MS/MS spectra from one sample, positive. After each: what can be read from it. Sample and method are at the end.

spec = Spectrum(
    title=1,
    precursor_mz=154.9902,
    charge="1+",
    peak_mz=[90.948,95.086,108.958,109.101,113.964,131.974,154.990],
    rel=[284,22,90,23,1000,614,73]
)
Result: Probably not a sample metabolite as such: iron adduct ion, FeC4H7N2O+. tR 9.6 min.

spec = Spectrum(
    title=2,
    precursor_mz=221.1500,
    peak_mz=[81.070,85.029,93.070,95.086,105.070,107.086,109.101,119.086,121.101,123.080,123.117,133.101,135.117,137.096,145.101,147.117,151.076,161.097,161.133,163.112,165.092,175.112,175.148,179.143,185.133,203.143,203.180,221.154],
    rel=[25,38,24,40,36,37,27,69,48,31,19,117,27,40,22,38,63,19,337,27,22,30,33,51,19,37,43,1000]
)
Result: Low-mass fragments fit 123.117 C9H15+, 109.101 C8H13+, 95.086 C7H11+, 85.029 C4H5O2+, 81.070 C6H9+. No confident formula. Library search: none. tR 9.6 min.

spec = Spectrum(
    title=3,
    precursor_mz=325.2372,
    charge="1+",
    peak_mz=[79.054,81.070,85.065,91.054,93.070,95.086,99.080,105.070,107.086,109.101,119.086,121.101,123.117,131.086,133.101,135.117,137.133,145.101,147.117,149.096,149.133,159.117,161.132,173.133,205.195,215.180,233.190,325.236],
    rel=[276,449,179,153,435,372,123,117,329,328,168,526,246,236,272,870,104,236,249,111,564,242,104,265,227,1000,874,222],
    annotation=["C6H7+","C6H9+","C5H9O+","C7H7+","C7H9+","C7H11+","C6H11O+","C8H9+","C8H11+","C8H13+","C9H11+","C9H13+","C9H15+","C10H11+","C10H13+","C10H15+","C10H17+","C11H13+","C11H15+","C10H13O+","C11H17+","C12H15+","C12H17+","C13H17+","C15H25+","C16H23+","C16H25O+ loss of C3H8O3","C19H33O4+ (precursor)"]
)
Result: Probably MG 16:3, C19H32O4, as [M+H]+. tR 9.6 min.

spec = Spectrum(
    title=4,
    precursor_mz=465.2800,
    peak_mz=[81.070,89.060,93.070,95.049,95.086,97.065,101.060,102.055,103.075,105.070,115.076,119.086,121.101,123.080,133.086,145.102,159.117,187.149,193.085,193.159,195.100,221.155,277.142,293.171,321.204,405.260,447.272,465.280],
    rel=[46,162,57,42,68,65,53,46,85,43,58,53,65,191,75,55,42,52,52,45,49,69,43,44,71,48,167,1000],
    annotation=["C6H9+","","C7H9+","C6H7O+","C7H11+","C6H9O+","C5H9O2+","","C5H11O2+","C8H9+","C6H11O2+","C9H11+","C9H13+","C8H11O+","","C11H13+","C12H15+","C14H19+","","C13H21O+","C9H16NaO3+","C14H21O2+","C14H22NaO4+","","C17H30NaO4+","C22H38NaO5+ loss of C2H4O2","C24H40NaO6+ loss of H2O","C24H42NaO7+ (precursor)"]
)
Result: Tentative composition C24H42NaO7+. A better scan would help confirm this. tR 9.7 min.

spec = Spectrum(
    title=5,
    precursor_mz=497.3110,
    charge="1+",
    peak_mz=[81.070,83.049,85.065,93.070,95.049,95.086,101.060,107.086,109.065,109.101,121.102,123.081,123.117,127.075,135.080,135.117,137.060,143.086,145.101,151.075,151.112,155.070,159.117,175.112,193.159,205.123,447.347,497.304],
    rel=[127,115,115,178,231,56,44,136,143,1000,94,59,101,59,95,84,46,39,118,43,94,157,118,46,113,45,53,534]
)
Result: Tentative formulas, best first: C27H45O8+ (score 0.81, explains 100%). Assuming C27H45O8+: fragments: 205.123 C13H17O2+, 193.159 C13H21O+, 175.112 C12H15O+, 159.117 C12H15+, 155.070 C8H11O3+, 151.112 C10H15O+, 151.075 C9H11O2+, 145.101 C11H13+, 137.060 C8H9O2+, 135.117 C10H15+, 135.080 C9H11O+, 127.075 C7H11O2+, 123.117 C9H15+, 123.081 C8H11O+, 121.102 C9H13+, 109.101 C8H13+, 109.065 C7H9O+, 107.086 C8H11+, 101.060 C5H9O2+, 95.086 C7H11+, 95.049 C6H7O+, 93.070 C7H9+, 85.065 C5H9O+, 83.049 C5H7O+, 81.070 C6H9+. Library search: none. tR 9.7 min.

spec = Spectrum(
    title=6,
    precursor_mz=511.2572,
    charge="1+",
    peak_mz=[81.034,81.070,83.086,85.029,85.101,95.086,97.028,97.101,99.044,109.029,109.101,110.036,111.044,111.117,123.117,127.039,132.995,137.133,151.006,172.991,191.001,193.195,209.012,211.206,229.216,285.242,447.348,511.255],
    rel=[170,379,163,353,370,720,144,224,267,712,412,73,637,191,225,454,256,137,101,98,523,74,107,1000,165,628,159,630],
    annotation=["C5H5O+","C6H9+","C6H11+","C4H5O2+","C6H13+","C7H11+","C5H5O2+","C7H13+","C5H7O2+","C6H5O2+","C8H13+","","C6H7O2+","C8H15+","C9H15+","C6H7O3+","C4H5O3S+","C10H17+","C4H7O4S+","C6H5O4S+","C6H7O5S+","C14H25+","C6H9O6S+","C14H27O+","C14H29O2+","C17H33O3+","","C23H43O10S+ (precursor)"]
)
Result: Tentatively the lipid SQMG 14:0 (C23H44O11S, [M+H-H2O]+). tR 9.7 min.

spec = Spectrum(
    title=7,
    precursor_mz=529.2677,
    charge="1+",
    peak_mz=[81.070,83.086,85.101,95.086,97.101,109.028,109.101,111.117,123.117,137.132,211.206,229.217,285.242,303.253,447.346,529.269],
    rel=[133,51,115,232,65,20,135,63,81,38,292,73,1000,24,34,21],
    annotation=["C6H9+","C6H11+","C6H13+","C7H11+","C7H13+","","C8H13+","C8H15+","C9H15+","","C14H27O+","C14H29O2+","C17H33O3+","","","C23H45O11S+ (precursor)"]
)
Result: Probably SQMG 14:0, C23H44O11S, as [M+H]+. tR 9.7 min.

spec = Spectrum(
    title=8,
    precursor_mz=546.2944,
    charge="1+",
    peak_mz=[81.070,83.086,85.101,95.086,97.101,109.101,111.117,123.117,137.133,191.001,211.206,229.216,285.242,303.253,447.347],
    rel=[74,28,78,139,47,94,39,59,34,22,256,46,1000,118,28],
    annotation=["C6H9+","","C6H13+","C7H11+","C7H13+","C8H13+","","C9H15+","","","C14H27O+","C14H29O2+","C17H33O3+","C17H35O4+",""]
)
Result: Tentatively the lipid SQMG 14:0 (C23H44O11S, [M+NH4]+). tR 9.7 min.

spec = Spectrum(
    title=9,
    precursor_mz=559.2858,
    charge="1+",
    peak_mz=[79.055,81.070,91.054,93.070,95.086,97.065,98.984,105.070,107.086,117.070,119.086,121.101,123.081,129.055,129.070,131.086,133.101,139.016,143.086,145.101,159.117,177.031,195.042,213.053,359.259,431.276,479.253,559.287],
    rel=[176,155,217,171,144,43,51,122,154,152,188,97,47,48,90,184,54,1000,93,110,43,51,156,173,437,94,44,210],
    annotation=["C6H7+","C6H9+","C7H7+","C7H9+","C7H11+","C6H9O+","H4O4P+","C8H9+","C8H11+","C9H9+","C9H11+","C9H13+","C8H11O+","C6H9O3+","C10H9+","C10H11+","C10H13+","C3H8O4P+","C11H11+","C11H13+","C12H15+","C6H10O4P+","C6H12O5P+","C6H14O6P+","C23H35O3+","C23H44O3PS+","","C28H48O7PS+ (precursor)"]
)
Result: Tentative composition C28H48O7PS+. tR 9.8 min.

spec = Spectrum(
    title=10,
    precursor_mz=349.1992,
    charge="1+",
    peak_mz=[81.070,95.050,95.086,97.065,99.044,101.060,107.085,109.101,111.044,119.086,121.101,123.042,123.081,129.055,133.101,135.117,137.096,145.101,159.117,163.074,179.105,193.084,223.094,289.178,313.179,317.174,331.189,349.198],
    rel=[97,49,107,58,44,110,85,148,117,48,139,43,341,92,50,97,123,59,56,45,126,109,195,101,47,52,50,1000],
    annotation=["C6H9+","C6H7O+","C7H11+","C6H9O+","C5H7O2+","C5H9O2+","C8H11+","C8H13+","C6H7O2+","C9H11+","C9H13+","C5H8NaO2+","C8H11O+","C6H9O3+","C10H13+","C10H15+","C9H13O+","C11H13+","C12H15+","","C9H16NaO2+","C9H14NaO3+","C10H16NaO4+","C16H26NaO3+ loss of C2H4O2","","C17H26NaO4+ loss of CH4O","C18H28NaO4+ loss of H2O","C18H30NaO5+ (precursor)"]
)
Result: Tentative composition C18H30NaO5+. A better scan would help confirm this. tR 9.8 min.

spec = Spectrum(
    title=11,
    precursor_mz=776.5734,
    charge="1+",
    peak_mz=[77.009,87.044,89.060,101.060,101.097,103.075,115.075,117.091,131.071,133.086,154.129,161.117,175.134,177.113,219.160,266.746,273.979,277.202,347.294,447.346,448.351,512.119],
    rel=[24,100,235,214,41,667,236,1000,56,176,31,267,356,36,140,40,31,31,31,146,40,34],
    annotation=["","C4H7O2+","C4H9O2+","C5H9O2+","C6H13O+","C5H11O2+","C6H11O2+","C6H13O2+","C6H11O3+","C6H13O3+","","C8H17O3+","C9H19O3+","","C11H23O4+","","","","","","",""]
)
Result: C38H82NO14+; most likely C38H78O14 as [M+NH4]+. No structure assigned. tR 9.8 min.
Structure candidates for C38H78O14 [M+NH4]+, most likely first: CCOCC(O)COC(C)COC(C)COC(C)COC(C)COC(C)COC(C)COC(C)COC(C)COC(C)COC(C)COC(C)CO: 13% | CC(O)COC(C)COC(C)COC(C)COC(C)COC(C)COC(C)COC(C)COC(C)COC(C)COC(C)COC(C)COCCO (in silico): 8% | CC(CO)OCC(C)OCC(C)OCC(C)OCC(C)OCC(C)OCC(C)OCC(C)OCC(C)OCC(C)OCC(C)OCC(C)OCCO (in silico): 6% | other: 73%

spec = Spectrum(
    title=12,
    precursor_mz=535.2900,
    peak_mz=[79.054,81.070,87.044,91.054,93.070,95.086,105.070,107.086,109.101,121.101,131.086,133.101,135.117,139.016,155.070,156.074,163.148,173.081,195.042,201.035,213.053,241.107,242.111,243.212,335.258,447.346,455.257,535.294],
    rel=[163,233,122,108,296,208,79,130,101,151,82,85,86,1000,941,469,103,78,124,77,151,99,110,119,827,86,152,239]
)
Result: Low-mass fragments fit 163.148 C12H19+, 155.070 C8H11O3+, 135.117 C10H15+, 133.101 C10H13+, 131.086 C10H11+, 121.101 C9H13+, 109.101 C8H13+, 107.086 C8H11+, 105.070 C8H9+, 95.086 C7H11+, 93.070 C7H9+, 91.054 C7H7+, 87.044 C4H7O2+, 81.070 C6H9+, 79.054 C6H7+. No confident formula. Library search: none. tR 9.8 min.

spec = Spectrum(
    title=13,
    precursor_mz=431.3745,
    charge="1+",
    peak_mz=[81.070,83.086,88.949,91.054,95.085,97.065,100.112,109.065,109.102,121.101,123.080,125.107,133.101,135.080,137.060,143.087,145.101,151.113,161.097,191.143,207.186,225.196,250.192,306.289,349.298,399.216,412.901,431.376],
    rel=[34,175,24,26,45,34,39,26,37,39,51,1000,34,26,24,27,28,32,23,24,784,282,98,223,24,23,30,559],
    annotation=["","C6H11+","","","C7H11+","","","","","","C8H11O+","C7H13N2+","","","","","","","","","C13H23N2+","C13H25N2O+","C14H24N3O+","","","","","C26H47N4O+ (precursor)"]
)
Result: [M+H]+ of C26H46N4O; best candidate, uncertain: 1,3-dicyclohexyl-1-(N,N'-dicyclohexylcarbamimidoyl)urea, O=C(NC1CCCCC1)N(C(=NC1CCCCC1)NC1CCCCC1)C1CCCCC1. Likely class: Organic carbonic acids and derivatives. tR 9.8 min.
Structure candidates for C26H46N4O [M+H]+, most likely first: 1,3-dicyclohexyl-1-(N,N'-dicyclohexylcarbamimidoyl)urea, O=C(NC1CCCCC1)N(C(=NC1CCCCC1)NC1CCCCC1)C1CCCCC1: 51% | C1CCC(N=C(NC2CCCCC2)OC(=NC2CCCCC2)NC2CCCCC2)CC1: 5% | other: 44%

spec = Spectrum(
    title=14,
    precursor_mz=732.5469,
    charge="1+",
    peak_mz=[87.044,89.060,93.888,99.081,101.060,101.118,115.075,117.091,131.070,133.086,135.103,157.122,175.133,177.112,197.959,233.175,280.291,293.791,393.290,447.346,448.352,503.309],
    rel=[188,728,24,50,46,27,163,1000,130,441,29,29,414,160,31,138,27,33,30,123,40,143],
    annotation=["C4H7O2+","C4H9O2+","","C6H11O+","C5H9O2+","","C6H11O2+","C6H13O2+","C6H11O3+","C6H13O3+","","","C9H19O3+","C8H17O4+","","C12H25O4+","","","","","","C22H47O12+"]
)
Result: C36H78NO13+; most likely C36H74O13 as [M+NH4]+. No structure assigned. tR 9.9 min.

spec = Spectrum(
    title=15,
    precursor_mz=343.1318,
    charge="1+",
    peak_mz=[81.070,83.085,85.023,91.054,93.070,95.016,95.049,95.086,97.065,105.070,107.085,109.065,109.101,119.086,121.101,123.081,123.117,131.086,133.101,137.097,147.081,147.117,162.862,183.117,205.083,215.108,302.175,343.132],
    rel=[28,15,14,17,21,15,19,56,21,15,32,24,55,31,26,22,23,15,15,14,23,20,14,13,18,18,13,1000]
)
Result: Low-mass fragments fit 147.117 C11H15+, 137.097 C9H13O+, 133.101 C10H13+, 131.086 C10H11+, 123.117 C9H15+, 123.081 C8H11O+, 121.101 C9H13+, 119.086 C9H11+, 109.101 C8H13+, 107.085 C8H11+, 105.070 C8H9+, 95.086 C7H11+, 93.070 C7H9+, 91.054 C7H7+, 83.085 C6H11+, 81.070 C6H9+. Possible markers: 91.054 (benzyl or tropylium). Tentative formulas, best first: C23H19O3+ (score 0.22, explains 96%); C15H23N2O5S+ (score 0.20, explains 96%). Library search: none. tR 9.9 min.

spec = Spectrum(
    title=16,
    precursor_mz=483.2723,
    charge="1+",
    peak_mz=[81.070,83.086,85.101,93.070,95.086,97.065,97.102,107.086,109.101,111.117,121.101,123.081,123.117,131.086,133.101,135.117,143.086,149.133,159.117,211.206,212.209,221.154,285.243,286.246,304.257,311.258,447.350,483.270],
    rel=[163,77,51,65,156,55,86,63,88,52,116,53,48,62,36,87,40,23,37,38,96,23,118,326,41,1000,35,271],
    annotation=["C6H9+","C6H11+","C6H13+","C7H9+","C7H11+","C6H9O+","C7H13+","C8H11+","C8H13+","C8H15+","C9H13+","C8H11O+","C9H15+","C10H11+","","C10H15+","C11H11+","","","","","","C17H33O3+","","","C19H35O3+","","C22H44O9P+ (precursor)"]
)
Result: C22H44O9P+; most likely C22H43O9P as [M+H]+. No structure assigned. tR 10.0 min.

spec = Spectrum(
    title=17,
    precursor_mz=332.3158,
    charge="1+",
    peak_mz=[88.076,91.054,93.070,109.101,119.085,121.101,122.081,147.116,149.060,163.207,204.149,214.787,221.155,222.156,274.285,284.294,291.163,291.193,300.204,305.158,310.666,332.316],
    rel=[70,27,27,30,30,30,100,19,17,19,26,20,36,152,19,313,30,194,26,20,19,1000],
    annotation=["C4H10NO+","C7H7+","C7H9+","C8H13+","C9H11+","C9H13+","C4H12NO3+","C11H15+","","","","","","","","C18H38NO+ loss of CH4O2","","","","","","C19H42NO3+ (precursor)"]
)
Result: Tentative composition C19H42NO3+. A better scan would help confirm this. tR 10.0 min.

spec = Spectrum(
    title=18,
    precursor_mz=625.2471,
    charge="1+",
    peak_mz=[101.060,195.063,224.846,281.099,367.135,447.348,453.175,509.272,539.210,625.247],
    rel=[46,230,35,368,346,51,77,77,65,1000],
    annotation=["C5H9O2+","C8H12NaO4+","","C12H18NaO6+","C16H24NaO8+","","","C25H42NaO9+","C24H36NaO12+ loss of C4H6O2","C28H42NaO14+ (precursor)"]
)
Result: [M+Na]+ of C28H42O14; best candidate, uncertain: CC1CC(=O)OC(C)CC(=O)OC(C)CC(=O)OC(C)CC(=O)OC(C)CC(=O)OC(C)CC(=O)OC(C)CC(=O)O1. Likely class: Carboxylic acids and derivatives. tR 10.0 min.
Structure candidates for C28H42O14 [M+Na]+, most likely first: CC1CC(=O)OC(C)CC(=O)OC(C)CC(=O)OC(C)CC(=O)OC(C)CC(=O)OC(C)CC(=O)OC(C)CC(=O)O1: 57% | CCC1OC(=O)C(CC)OC(=O)C(CC)OC(=O)C(CC)OC(=O)C(CC)OC(=O)C(CC)OC(=O)C(CC)OC1=O: 6% | other: 37%

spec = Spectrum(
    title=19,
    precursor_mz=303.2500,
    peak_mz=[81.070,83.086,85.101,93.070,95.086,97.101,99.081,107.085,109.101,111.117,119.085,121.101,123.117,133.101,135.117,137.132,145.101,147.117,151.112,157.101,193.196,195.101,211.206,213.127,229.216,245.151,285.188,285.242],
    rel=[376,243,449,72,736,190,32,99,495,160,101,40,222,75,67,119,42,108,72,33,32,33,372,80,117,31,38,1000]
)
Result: Low-mass fragments fit 97.101 C7H13+, 95.086 C7H11+, 93.070 C7H9+, 85.101 C6H13+, 83.086 C6H11+, 81.070 C6H9+. No confident formula. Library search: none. tR 10.1 min.

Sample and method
Source: Pseudo-nitzschia galaxiae
Instrument: Q-Exactive
Extract: filtered (DOM)
Material: culture dissolved organic matter
Study: Pseudonitzschia Metabolomes
Tags: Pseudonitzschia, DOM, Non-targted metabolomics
